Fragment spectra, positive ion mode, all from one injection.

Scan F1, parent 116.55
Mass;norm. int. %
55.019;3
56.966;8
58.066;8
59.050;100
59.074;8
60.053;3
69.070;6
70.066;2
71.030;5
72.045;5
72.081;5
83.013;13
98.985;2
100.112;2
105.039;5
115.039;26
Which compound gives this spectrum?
Unknown. tR 8.1 min.

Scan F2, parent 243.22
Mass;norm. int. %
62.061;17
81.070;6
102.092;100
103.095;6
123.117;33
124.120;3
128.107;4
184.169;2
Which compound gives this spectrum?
By mass alone: 102.092 C5H12NO+, 62.061 C2H8NO+. tR 8.1 min.

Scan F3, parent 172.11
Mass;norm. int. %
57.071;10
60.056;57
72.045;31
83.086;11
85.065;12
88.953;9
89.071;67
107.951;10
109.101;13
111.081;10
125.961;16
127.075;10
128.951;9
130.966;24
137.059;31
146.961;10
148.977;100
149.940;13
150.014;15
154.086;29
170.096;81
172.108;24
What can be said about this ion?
By mass alone: 127.075 C7H11O2+, 111.081 C7H11O+, 109.101 C8H13+, 89.071 C3H9N2O+, 85.065 C5H9O+, 83.086 C6H11+, 72.045 C3H6NO+, 57.071 C4H9+. tR 8.1 min.

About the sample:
Organism: Nostoc punctiforme
Mass spectrometer: Q Exactive
Preparation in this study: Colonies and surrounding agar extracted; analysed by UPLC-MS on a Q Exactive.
Strain: ATCC 29133 (PCC 73102)
Extract: colony and surrounding agar
Medium: BG110 agar (no nitrogen)
Genotype: pks2 knockout
Title: Nostoc punctiforme ATCC 29133
